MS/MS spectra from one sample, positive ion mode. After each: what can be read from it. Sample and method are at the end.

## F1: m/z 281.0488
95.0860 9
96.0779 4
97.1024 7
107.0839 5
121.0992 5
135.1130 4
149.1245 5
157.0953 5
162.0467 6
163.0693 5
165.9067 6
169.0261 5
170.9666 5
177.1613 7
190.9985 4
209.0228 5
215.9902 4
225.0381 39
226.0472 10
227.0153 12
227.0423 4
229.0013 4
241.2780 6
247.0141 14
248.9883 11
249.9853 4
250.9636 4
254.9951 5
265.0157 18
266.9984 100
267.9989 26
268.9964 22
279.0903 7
Likely siloxane background ion. RT = 7.3 min

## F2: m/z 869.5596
98.9805 5
123.1127 5
136.0804 6
137.1048 6
164.1047 5
167.0572 12
184.0516 5
184.0736 8
189.1576 5
197.1255 4
225.0447 7
263.2030 5
268.8151 4
285.0142 5
300.0967 5 C15H14N3O4+
418.9922 5
487.1174 5
550.9669 5
553.0253 5
563.0742 5
591.2584 96 C35H35N4O5+
592.2632 28
593.2592 11
609.9888 7
654.9066 6
656.8973 6
657.9079 7
671.9285 5
685.9354 4
687.6311 5
701.6086 6
703.4833 5
730.9288 8
744.9740 5
805.0535 5
869.5594 100 C55H73N4O5+ precursor
Tentative composition C55H73N4O5+. This scan alone may not settle the call. RT = 8.6 min.
Candidates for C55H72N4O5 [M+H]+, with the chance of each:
  C=Cc1c(C)c2cc3nc(c4c5[nH]c(cc6nc(cc1[nH]2)C(C)=C6CC)c(C)c5C(=O)C4C(=O)OC)C(CCC(=O)OCC=C(C)CCCC(C)CCCC(C)CCCC(C)C)=C3C 12%
  C=CC1=C(C)c2cc3[nH]c(cc4nc(c5c6[nH]c(cc1n2)c(C)c6C(=O)C5C(=O)OC)C(CCC(=O)OCC=C(C)CCCC(C)CCCC(C)CCCC(C)C)C4C)c(C)c3C=C 7%
  C=CC1=C(C)c2cc3[nH]c(c4c5[nH]c(cc6nc(cc1n2)C(C)=C6C=C)c(C)c5C(O)=C4C(=O)OC)C(CCC(=O)OCC=C(C)CCCC(C)CCCC(C)CCCC(C)C)C3C 7%
  C=CC1=C(C)c2cc3[nH]c(c(CCC(=O)OCC=C(C)CCCC(C)CCCC(C)CCCC(C)C)c3C)c3c4nc(cc5[nH]c(cc1n2)c(C)c5CC)C(C)=C4C(=O)C3C(=O)OC 3%
  C=CC1=C(C)c2cc3[nH]c(cc4nc(c5c6[nH]c(cc1n2)c(C)c6C(O)=C5C(=O)OC)C(CCC(=O)OCC=C(C)CCCC(C)CCCC(C)CCCC(C)C)C4C)c(C)c3C=C 3%
  something else 68%

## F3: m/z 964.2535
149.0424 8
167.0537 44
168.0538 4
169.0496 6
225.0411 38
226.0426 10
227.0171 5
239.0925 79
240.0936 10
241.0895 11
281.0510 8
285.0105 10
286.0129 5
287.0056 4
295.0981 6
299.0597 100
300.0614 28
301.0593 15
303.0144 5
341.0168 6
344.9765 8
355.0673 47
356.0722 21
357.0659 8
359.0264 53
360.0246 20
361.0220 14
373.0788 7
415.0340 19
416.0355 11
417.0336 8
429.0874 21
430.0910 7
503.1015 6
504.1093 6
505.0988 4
Likely siloxane background ion. RT = 10.5 min

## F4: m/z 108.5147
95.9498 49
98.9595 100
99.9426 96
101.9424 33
Likely inorganic or metal-containing ion. This scan alone may not settle the call. RT = 12.5 min

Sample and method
Mass spectrometer: maXis
Run details: method: C18 reversed phase LC, maXis Q-TOF, ESI positive; run type: blank
Dataset: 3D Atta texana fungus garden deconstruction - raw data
